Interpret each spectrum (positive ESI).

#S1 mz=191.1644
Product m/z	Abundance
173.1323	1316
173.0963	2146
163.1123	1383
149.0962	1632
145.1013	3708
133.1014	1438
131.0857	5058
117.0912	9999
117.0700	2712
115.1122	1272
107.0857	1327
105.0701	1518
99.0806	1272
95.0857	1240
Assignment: Small ions: 117.0912 C6H13O2+, 115.1122 C7H15O+. tR 404 s.

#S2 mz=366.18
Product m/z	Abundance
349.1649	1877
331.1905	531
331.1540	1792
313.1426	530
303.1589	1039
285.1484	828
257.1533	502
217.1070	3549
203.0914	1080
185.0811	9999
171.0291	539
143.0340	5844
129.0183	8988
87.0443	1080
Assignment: Small ions: 87.0443 C4H7O2+. tR 408 s.

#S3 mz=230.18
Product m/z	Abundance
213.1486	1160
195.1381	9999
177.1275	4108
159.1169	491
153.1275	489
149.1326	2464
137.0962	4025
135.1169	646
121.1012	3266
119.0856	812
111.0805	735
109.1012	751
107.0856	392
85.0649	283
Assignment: Unknown. tR 403 s.

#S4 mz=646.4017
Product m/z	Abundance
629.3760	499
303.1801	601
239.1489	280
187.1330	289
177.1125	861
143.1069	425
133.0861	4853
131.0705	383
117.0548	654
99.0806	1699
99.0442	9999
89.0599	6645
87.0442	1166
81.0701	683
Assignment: Small ions: 133.0861 C6H13O3+, 117.0548 C5H9O3+, 99.0806 C6H11O+, 99.0442 C5H7O2+, 89.0599 C4H9O2+, 87.0442 C4H7O2+, 81.0701 C6H9+. Possible markers: 133.0861 (polyethylene glycol unit), 89.0599 (polyethylene glycol unit). tR 405 s.

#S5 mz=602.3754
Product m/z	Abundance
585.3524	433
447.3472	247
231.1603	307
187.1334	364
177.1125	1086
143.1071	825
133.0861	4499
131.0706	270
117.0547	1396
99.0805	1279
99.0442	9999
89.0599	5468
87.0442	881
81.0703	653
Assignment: Small ions: 143.1071 C8H15O2+, 133.0861 C6H13O3+, 117.0547 C5H9O3+, 99.0805 C6H11O+, 99.0442 C5H7O2+, 89.0599 C4H9O2+, 87.0442 C4H7O2+, 81.0703 C6H9+. Possible markers: 133.0861 (polyethylene glycol unit), 89.0599 (polyethylene glycol unit). tR 408 s.

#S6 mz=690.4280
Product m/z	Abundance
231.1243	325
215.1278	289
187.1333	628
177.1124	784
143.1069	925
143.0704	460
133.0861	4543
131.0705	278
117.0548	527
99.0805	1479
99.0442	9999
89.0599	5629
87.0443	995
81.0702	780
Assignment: Small ions: 143.1069 C8H15O2+, 133.0861 C6H13O3+, 117.0548 C5H9O3+, 99.0805 C6H11O+, 99.0442 C5H7O2+, 89.0599 C4H9O2+, 87.0443 C4H7O2+, 81.0702 C6H9+. Possible markers: 133.0861 (polyethylene glycol unit), 89.0599 (polyethylene glycol unit). tR 414 s.

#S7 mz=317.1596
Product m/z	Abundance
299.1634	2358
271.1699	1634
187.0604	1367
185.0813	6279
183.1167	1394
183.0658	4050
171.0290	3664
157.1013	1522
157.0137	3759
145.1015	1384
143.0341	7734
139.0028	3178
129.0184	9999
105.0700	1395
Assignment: Small ions: 157.0137 C6H5O5+, 143.0341 C6H7O4+, 105.0700 C8H9+. tR 414 s.

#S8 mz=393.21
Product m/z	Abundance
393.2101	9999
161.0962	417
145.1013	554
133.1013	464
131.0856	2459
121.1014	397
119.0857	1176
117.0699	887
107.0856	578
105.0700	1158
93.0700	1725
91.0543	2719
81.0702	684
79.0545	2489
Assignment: Small ions: 145.1013 C11H13+, 133.1013 C10H13+, 131.0856 C10H11+, 121.1014 C9H13+, 119.0857 C9H11+, 117.0699 C9H9+, 107.0856 C8H11+, 105.0700 C8H9+, 93.0700 C7H9+, 91.0543 C7H7+, 81.0702 C6H9+, 79.0545 C6H7+. Possible markers: 91.0543 (benzyl or tropylium). tR 405 s.

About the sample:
Source given for the study: environmental samples
MS platform: Q Exactive
Material: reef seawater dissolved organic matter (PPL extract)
Extract: solid-phase extraction (PPL)
Setting: coral reef, Moorea
Study: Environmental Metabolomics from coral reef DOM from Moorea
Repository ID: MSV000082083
